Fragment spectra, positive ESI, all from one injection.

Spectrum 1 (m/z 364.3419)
# above 60% of base peak
85.1014 [C6H13+] 89.0598
# 25-60%
103.0755 [C5H11O2+] 243.2322 319.2851 [C18H39O4+ (loss of C2H7N)]
# 5-25%
83.0858 [C6H11+] 86.1047 87.0442 [C4H7O2+] 87.0806 [C5H11O+] 90.0632 97.1013 [C7H13+] 99.1170 [C7H15+] 107.0705 [C4H11O3+] 117.0911 [C6H13O2+] 133.0860 134.0894 141.1637 [C10H21+] 151.0967 [C6H15O4+] 185.1901 [C12H25O+] 195.1229 257.2474 315.1962
C20H46NO4+; most likely C20H42O4 as [M+NH4]+. No structure assigned. It comes off at 11.0 min.
Candidates for C20H42O4 [M+NH4]+, with the chance of each: 0.11 2-[2-(2-tetradecoxyethoxy)ethoxy]ethanol, CCCCCCCCCCCCCCOCCOCCOCCO; 0.89 something else

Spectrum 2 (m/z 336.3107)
# above 60% of base peak
85.1013 [C6H13+]
# 25-60%
89.0598 151.0966 [C6H15O4+]
# 5-25%
83.0857 [C6H11+] 87.0806 [C5H11O+] 99.1169 [C7H15+] 103.0754 [C5H11O2+] 117.0910 [C6H13O2+] 133.0860 141.1638 [C10H21+] 185.1902 243.2321 [C15H31O2+ (loss of C3H11NO2)] 257.2476 [C16H33O2+ (loss of C2H9NO2)] 319.2845 [C18H39O4+ (loss of NH3)]
# below 5%
86.0602 97.1013 107.0703 161.1171 179.1277 199.2058 224.1283 301.2736
[M+NH4]+ of C18H38O4; a weak lead is Triethylene Glycol Monododecyl Ether, CCCCCCCCCCCCOCCOCCOCCO or something close to it. It comes off at 11.0 min.

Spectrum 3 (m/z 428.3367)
# above 60% of base peak
117.0546 [C5H9O3+]
# 5-25%
87.0441 [C4H7O2+] 121.0648 [C8H9O+] 165.0911 [C10H13O2+] 277.2163 299.1491
# below 5%
93.0700 133.0648 135.0804 147.0805 149.0962 153.0910 161.0808 161.0961 179.1064 209.1171 221.1173 [C13H17O3+] 233.1901 [C16H25O+] 271.1543 317.1596
Ion formula probably C24H46NO5+. This scan alone may not settle the call. It comes off at 11.0 min.

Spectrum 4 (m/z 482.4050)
# above 60% of base peak
85.1013 [C6H13+] 89.0598
# 25-60%
273.2425
# 5-25%
83.0857 [C6H11+] 87.0441 [C4H7O2+] 87.0805 [C5H11O+] 99.1169 [C7H15+] 117.0910 [C6H13O2+] 133.0859 141.1637 [C10H21+] 175.1329 [C9H19O3+] 185.1900 [C12H25O+] 229.2164 [C14H29O2+] 283.1754 [C12H27O7+] 465.3788 [C25H53O7+ (loss of NH3)]
# below 5%
97.1012 [C7H13+] 103.0754 [C5H11O2+] 131.1067 [C7H15O2+] 177.1123 191.1277 [C9H19O4+] 301.0595 331.2841
[M+NH4]+ of C25H52O7; a weak lead is CCCCCCCCCCCCCOCCOCCOCCOCCOCCOCCO or something close to it. It comes off at 11.0 min.

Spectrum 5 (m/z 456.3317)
# above 60% of base peak
456.3319 [C25H46NO6+ (precursor)]
# 25-60%
227.1279 [C12H19O4+]
# 5-25%
87.0442 [C4H7O2+] 89.0598 95.0855 [C7H11+] 101.0598 [C5H9O2+] 117.0547 [C5H9O3+] 121.0648 [C8H9O+] 149.0597 [C9H9O2+] 165.0911 [C10H13O2+] 299.1495 [C15H23O6+]
# below 5%
81.0700 [C6H9+] 93.0699 [C7H9+] 109.1013 [C8H13+] 111.1168 [C8H15+] 119.0854 [C9H11+] 123.1170 [C9H15+] 133.0857 133.1013 [C10H13+] 135.0805 [C9H11O+] 147.1169 [C11H15+] 393.2787
Ion formula probably C25H46NO6+. It comes off at 11.0 min.

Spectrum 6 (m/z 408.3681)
# above 60% of base peak
89.0598 363.3112 [C20H43O5+ (loss of C2H7N)]
# 25-60%
85.1014 [C6H13+] 133.0858 149.0234 195.1227 [C8H19O5+]
# 5-25%
81.0701 [C6H9+] 87.0442 [C4H7O2+] 95.0857 [C7H11+] 103.0755 [C5H11O2+] 107.0703 [C4H11O3+] 107.0855 [C8H11+] 109.1012 [C8H13+] 117.0548 [C5H9O3+] 131.1068 [C7H15O2+] 150.0269 163.0963 [C7H15O4+] 177.1122 229.2161 243.2326 295.2267 408.3670 [C22H50NO5+ (precursor)]
[M+NH4]+ of C22H46O5; a weak lead is 2-[2-[2-(2-tetradecoxyethoxy)ethoxy]ethoxy]ethanol, CCCCCCCCCCCCCCOCCOCCOCCOCCO or something close to it. This scan alone may not settle the call. It comes off at 11.0 min.
Candidates for C22H46O5 [M+NH4]+, with the chance of each: 0.56 2-[2-[2-(2-tetradecoxyethoxy)ethoxy]ethoxy]ethanol, CCCCCCCCCCCCCCOCCOCCOCCOCCO; 0.44 something else

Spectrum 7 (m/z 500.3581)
# above 60% of base peak
500.3588 [C27H50NO7+ (precursor)]
# 5-25%
87.0443 [C4H7O2+] 98.0715 103.0391 [C4H7O3+] 117.0548 [C5H9O3+] 121.0650 [C8H9O+] 131.1068 [C7H15O2+] 145.0860 [C7H13O3+] 165.0907 [C10H13O2+]
# below 5%
81.0701 [C6H9+] 85.1014 [C6H13+] 95.0857 [C7H11+] 107.0857 [C8H11+] 109.1013 [C8H13+] 119.0857 [C9H11+] 121.1012 [C9H13+] 209.1172 [C12H17O3+] 229.0840 271.1549 [C14H23O5+] 277.2164 [C18H29O2+] 343.1752 [C17H27O7+] 437.3069
The ion is C27H50NO7+. This scan alone may not settle the call. It comes off at 11.0 min.

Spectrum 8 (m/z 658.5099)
# above 60% of base peak
89.0598 [C4H9O2+] 133.0860 [C6H13O3+]
# 5-25%
87.0442 [C4H7O2+] 177.1122 [C8H17O4+] 459.2802 [C20H43O11+]
# below 5%
85.1013 [C6H13+] 107.0703 109.1012 117.0911 131.0704 131.1068 175.0965 221.1383 239.1483 257.2478 283.1756 327.2011 371.2271 415.2548 658.5117 [C33H72NO11+ (precursor)]
C33H72NO11+; most likely C33H68O11 as [M+NH4]+. No structure assigned. It comes off at 11.1 min.
Candidates for C33H68O11 [M+NH4]+, with the chance of each: 0.23 C13-Alcohol-10-ethoxylate, CCCCCCCCCCCCCOCCOCCOCCOCCOCCOCCOCCOCCOCCOCCO; 0.20 CCCCCCCCCCCC(C)OCCOCCOCCOCCOCCOCCOCCOCCOCCOCCO; 0.05 CC(C)CCCCCCCCCCOCCOCCOCCOCCOCCOCCOCCOCCOCCOCCO; 0.52 something else

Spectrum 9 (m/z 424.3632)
# above 60% of base peak
89.0598
# 25-60%
85.1013 [C6H13+] 133.0860
# 5-25%
83.0857 [C6H11+] 87.0442 [C4H7O2+] 87.0805 [C5H11O+] 99.1169 [C7H15+] 103.0754 [C5H11O2+] 117.0910 [C6H13O2+] 129.0911 [C7H13O2+] 141.1639 [C10H21+] 149.0235 151.0970 [C6H15O4+] 177.1125 185.1900 [C12H25O+] 229.2164 [C14H29O2+] 239.1490 [C10H23O6+] 273.2426 407.3371 [C22H47O6+ (loss of NH3)]
# below 5%
131.1068 [C7H15O2+] 243.2314 257.2484
[M+NH4]+ of C22H46O6; a weak lead is Laureth-5, CCCCCCCCCCCCOCCOCCOCCOCCOCCO or something close to it. It comes off at 11.1 min.

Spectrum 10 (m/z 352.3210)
# above 60% of base peak
81.0701 [C6H9+] 95.0856 [C7H11+] 335.2949 [C22H39O2+ (loss of NH3)]
# 25-60%
83.0858 [C6H11+] 109.1013 [C8H13+]
# 5-25%
79.0544 [C6H7+] 89.0598 93.0699 [C7H9+] 97.0649 [C6H9O+] 97.1013 [C7H13+] 107.0856 [C8H11+] 121.1014 [C9H13+] 123.1168 [C9H15+] 135.1169 [C10H15+] 137.1329 [C10H17+] 147.1173 [C11H15+] 149.1326 [C11H17+] 167.1434 [C11H19O+] 173.1329 [C13H17+] 307.2985 317.2835 [C22H37O+ (loss of H2O + NH3)] 352.3206 [C22H42NO2+ (precursor)]
A weak lead: FA 22:3, C22H38O2, [M+NH4]+. It comes off at 11.1 min.

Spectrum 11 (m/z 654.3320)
# above 60% of base peak
581.2435 [C29H43O8P2+ (loss of C4H11N)] 637.3061 [C33H51O8P2+ (loss of NH3)]
# 25-60%
337.0240 [C11H15O8P2+] 525.1803 [C25H35O8P2+]
# 5-25%
83.0493 [C5H7O+] 147.1171 [C11H15+] 239.0481 393.0862 [C15H23O8P2+] 469.1179 [C21H27O8P2+]
# below 5%
85.0649 85.0763 87.0441 91.0544 93.0698 95.0854 107.0856 109.0644 123.0807 133.1013 135.0807 413.0551 591.2148
Tentatively CC(C)(C)c1ccc(OP2(=O)OCC3(CO2)COP(=O)(Oc2ccc(C(C)(C)C)cc2C(C)(C)C)OC3)c(C(C)(C)C)c1 (C33H50O8P2, [M+NH4]+). It comes off at 11.1 min.
Candidates for C33H50O8P2 [M+NH4]+, with the chance of each: 0.66 CC(C)(C)c1ccc(OP2(=O)OCC3(CO2)COP(=O)(Oc2ccc(C(C)(C)C)cc2C(C)(C)C)OC3)c(C(C)(C)C)c1; 0.34 something else

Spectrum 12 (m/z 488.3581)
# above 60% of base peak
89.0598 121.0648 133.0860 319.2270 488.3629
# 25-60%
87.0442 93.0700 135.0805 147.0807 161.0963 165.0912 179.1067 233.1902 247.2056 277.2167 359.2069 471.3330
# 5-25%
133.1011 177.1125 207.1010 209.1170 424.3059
Mass differences fit NH3 to 471.3330. Formula candidates: C26H50NO7+ (84% of fragment height). Assuming C26H50NO7+: peaks explained: 471.3330 C26H47O7+, 424.3059 C24H42NO5+, 359.2069 C18H31O7+, 247.2056 C17H27O+, 233.1902 C16H25O+, 209.1170 C12H17O3+, 207.1010 C12H15O3+, 179.1067 C11H15O2+, 165.0912 C10H13O2+, 161.0963 C11H13O+, 147.0807 C10H11O+, 135.0805 C9H11O+, 133.1011 C10H13+, 121.0648 C8H9O+, 93.0700 C7H9+, 87.0442 C4H7O2+. It comes off at 11.1 min.

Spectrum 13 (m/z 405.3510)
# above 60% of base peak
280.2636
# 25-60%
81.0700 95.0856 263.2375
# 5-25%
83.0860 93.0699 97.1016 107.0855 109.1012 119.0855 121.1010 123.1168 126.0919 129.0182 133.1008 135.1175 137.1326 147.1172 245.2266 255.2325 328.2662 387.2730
Small ions: 147.1172 C11H15+, 137.1326 C10H17+, 133.1008 C10H13+, 129.0182 C5H5O4+, 126.0919 C7H12NO+, 123.1168 C9H15+, 121.1010 C9H13+, 119.0855 C9H11+, 109.1012 C8H13+, 107.0855 C8H11+, 97.1016 C7H13+, 95.0856 C7H11+, 93.0699 C7H9+, 83.0860 C6H11+, 81.0700 C6H9+. It comes off at 11.1 min.

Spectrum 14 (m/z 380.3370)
# above 60% of base peak
89.0598
# 25-60%
85.1013 [C6H13+] 363.3111 [C20H43O5+ (loss of NH3)]
# 5-25%
83.0858 [C6H11+] 87.0442 [C4H7O2+] 107.0704 [C4H11O3+] 131.1068 [C7H15O2+] 133.0860 195.1228 [C8H19O5+] 229.2164 287.2582 [C17H35O3+ (loss of C3H11NO2)] 303.2318
# below 5%
87.0807 97.1014 99.1169 103.0752 [C5H11O2+] 147.1017 151.0964 [C6H15O4+] 177.1124 243.2323 335.2390 380.3346 [C20H46NO5+ (precursor)]
[M+NH4]+ of C20H42O5; probably 3,6,9,12-Tetraoxatetracosan-1-ol, CCCCCCCCCCCCOCCOCCOCCOCCO or a near isomer. Class: Organooxygen compounds. It comes off at 11.1 min.
Candidates for C20H42O5 [M+NH4]+, with the chance of each: 0.32 3,6,9,12-Tetraoxatetracosan-1-ol, CCCCCCCCCCCCOCCOCCOCCOCCO; 0.07 CCCCCCCCCCOCCOCCOCC(C)OCC(C)O (in silico); 0.61 something else

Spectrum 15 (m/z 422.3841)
# above 60% of base peak
89.0598 377.3267 [C21H45O5+ (loss of C2H7N)]
# 25-60%
85.1014 [C6H13+] 277.2166
# 5-25%
83.0857 [C6H11+] 87.0442 [C4H7O2+] 87.0806 [C5H11O+] 97.1013 [C7H13+] 103.0755 [C5H11O2+] 111.1168 [C8H15+] 127.1119 [C8H15O+] 131.1068 [C7H15O2+] 133.0860 147.1017 [C7H15O3+] 195.1229 [C8H19O5+] 213.2215 [C14H29O+] 257.2479 271.2634 294.2427 309.2429 315.2899 422.3850 [C23H52NO5+ (precursor)]
[M+NH4]+ of C23H48O5; a weak lead is 2-[2-[2-(2-pentadecoxyethoxy)ethoxy]ethoxy]ethanol, CCCCCCCCCCCCCCCOCCOCCOCCOCCO or something close to it. It comes off at 11.2 min.
Candidates for C23H48O5 [M+NH4]+, with the chance of each: 0.07 2-[2-[2-(2-pentadecoxyethoxy)ethoxy]ethoxy]ethanol, CCCCCCCCCCCCCCCOCCOCCOCCOCCO; 0.05 CCCCCCCCCCCCOCCOCCOCCOCCOC(C)C; 0.88 something else

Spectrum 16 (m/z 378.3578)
# above 60% of base peak
89.0598
# 25-60%
85.1013 [C6H13+] 129.0183 185.0810
# 5-25%
86.1047 87.0442 [C4H7O2+] 90.0631 97.1012 [C7H13+] 103.0757 [C5H11O2+] 131.1066 [C7H15O2+] 147.1019 [C7H15O3+] 151.0967 [C6H15O4+] 257.2475 259.1548 329.2120 333.3003 [C19H41O4+ (loss of C2H7N)]
# below 5%
87.0806 99.1170 107.0702 [C4H11O3+] 111.1169 [C8H15+] 133.0859 157.0139
[M+NH4]+ of C21H44O4; a weak lead is 2-[2-(2-pentadecoxyethoxy)ethoxy]ethanol, CCCCCCCCCCCCCCCOCCOCCOCCO or something close to it. Class: Organooxygen compounds. It comes off at 11.2 min.
Candidates for C21H44O4 [M+NH4]+, with the chance of each: 0.28 2-[2-(2-pentadecoxyethoxy)ethoxy]ethanol, CCCCCCCCCCCCCCCOCCOCCOCCO; 0.72 something else

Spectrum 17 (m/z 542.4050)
# above 60% of base peak
87.0442 [C4H7O2+] 319.2272
# 25-60%
121.0649 [C8H9O+] 135.0805 [C9H11O+] 165.0912 [C10H13O2+] 179.1068 [C11H15O2+] 207.1018 [C12H15O3+] 295.1543 [C16H23O5+] 407.2796 542.4056 [C30H56NO7+ (precursor)]
# 5-25%
83.0857 [C6H11+] 89.0598 133.0859 145.0649 [C10H9O+] 147.0806 [C10H11O+] 161.0963 [C11H13O+] 163.0754 [C10H11O2+] 189.0910 [C12H13O2+] 227.1281 [C12H19O4+] 233.1901 [C16H25O+] 247.2058 [C17H27O+] 277.2166 [C18H29O2+]
Ion formula probably C30H56NO7+. Another ion of the same compound would help confirm this. It comes off at 11.2 min.

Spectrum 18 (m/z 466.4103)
# above 60% of base peak
89.0599 109.0650 [C7H9O+]
# 25-60%
81.0701 [C6H9+] 85.1013 [C6H13+] 87.0442 [C4H7O2+] 95.0857 [C7H11+] 107.0858 [C8H11+] 109.1013 [C8H13+] 117.0547 [C5H9O3+] 133.0860 149.0237 189.1637 [C14H21+] 239.1490 [C10H23O6+] 417.2638 421.3549 466.4151 [C25H56NO6+ (precursor)]
# 5-25%
97.0649 [C6H9O+] 111.0806 [C7H11O+] 119.0856 [C9H11+] 121.1014 [C9H13+] 177.1125 195.1221 [C8H19O5+]
C25H56NO6+; most likely C25H52O6 as [M+NH4]+. No structure assigned. This scan alone may not settle the call. It comes off at 11.2 min.
Candidates for C25H52O6 [M+NH4]+, with the chance of each: 0.09 CCCCCCCCCCCCOCCOCCOCC(C)OCC(C)OCC(C)O (in silico); 0.05 CCCCCCCCCCCCOCC(C)OCC(C)OCC(C)OCCOCCO; 0.86 something else

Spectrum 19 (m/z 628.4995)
# above 60% of base peak
89.0599 [C4H9O2+]
# 25-60%
85.1014 [C6H13+] 133.0860 [C6H13O3+] 229.1437 [C12H21O4+]
# 5-25%
83.0857 [C6H11+] 87.0443 [C4H7O2+] 97.1014 [C7H13+] 99.1170 [C7H15+] 111.1170 [C8H15+] 117.0910 [C6H13O2+] 131.1068 [C7H15O2+] 169.1951 [C12H25+] 175.1333 [C9H19O3+] 177.1123 [C8H17O4+] 213.2210 [C14H29O+] 257.2479 [C16H33O2+] 301.2742 [C18H37O3+]
# below 5%
87.0805 107.0856 113.1326 [C8H17+] 125.0962 161.1183
[M+NH4]+ of C32H66O10; a weak lead is CCCCCCCCCCCCCCOCCOCCOCCOCCOCCOCCOCCOCCOCCO or something close to it. It comes off at 11.2 min.

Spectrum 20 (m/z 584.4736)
# above 60% of base peak
89.0598 [C4H9O2+]
# 25-60%
85.1014 [C6H13+] 257.2478 [C16H33O2+]
# 5-25%
87.0442 [C4H7O2+] 97.1013 [C7H13+] 99.1169 [C7H15+] 111.1169 [C8H15+] 117.0911 [C6H13O2+] 131.1068 [C7H15O2+] 133.0860 [C6H13O3+] 177.1125 [C8H17O4+] 213.2215 [C14H29O+] 301.2739 [C18H37O3+]
# below 5%
83.0857 [C6H11+] 87.0806 103.0755 113.1325 [C8H17+] 131.0703 161.1174 169.1955 175.1334 191.1285
[M+NH4]+ of C30H62O9; a weak lead is CCCCCCCCOCCOCCOCCOCCOCCOCCOCCOCCOCCCCCC or something close to it. Class: Organooxygen compounds. It comes off at 11.2 min.

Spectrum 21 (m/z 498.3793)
# above 60% of base peak
87.0442 [C4H7O2+] 363.2535
# 25-60%
131.0704 [C6H11O3+] 135.0805 [C9H11O+] 251.1281 [C14H19O4+]
# 5-25%
83.0858 [C6H11+] 89.0598 121.0648 [C8H9O+] 140.1069 145.0649 [C10H9O+] 147.0806 [C10H11O+] 161.0964 [C11H13O+] 163.0756 [C10H11O2+] 165.0913 [C10H13O2+] 183.1016 [C10H15O3+] 247.2060 [C17H27O+] 257.1903 [C18H25O+] 275.2011 399.3272 [C27H43O2+ (loss of CH9NO4)] 417.3391 453.3451 498.3810 [C28H52NO6+ (precursor)]
C28H52NO6+; most likely C28H48O6 as [M+NH4]+. No structure assigned. This scan alone may not settle the call. It comes off at 11.2 min.

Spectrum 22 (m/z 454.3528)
# above 60% of base peak
207.1017 [C12H15O3+] 319.2271
# 25-60%
87.0442 [C4H7O2+] 135.0805 [C9H11O+]
# 5-25%
83.0857 [C6H11+] 121.0648 [C8H9O+] 147.0805 [C10H11O+] 165.0912 [C10H13O2+] 179.1068 [C11H15O2+] 454.3508 [C26H48NO5+ (precursor)]
# below 5%
81.0701 89.0597 91.0541 119.0492 [C8H7O+] 133.0649 139.0755 145.0650 [C10H9O+] 161.0961 [C11H13O+] 163.0755 [C10H11O2+] 189.0910 225.1124 247.2060 [C17H27O+]
Ion formula probably C26H48NO5+. It comes off at 11.3 min.

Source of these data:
Source given for the study: environmental samples
Mass spectrometer: Q Exactive
Study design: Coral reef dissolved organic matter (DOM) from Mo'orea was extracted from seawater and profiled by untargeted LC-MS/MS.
Setting: coral reef, Mo'orea
Material: seawater DOM (PPL extract)
Method: Q Exactive LC-MS/MS, PPL extract
Project: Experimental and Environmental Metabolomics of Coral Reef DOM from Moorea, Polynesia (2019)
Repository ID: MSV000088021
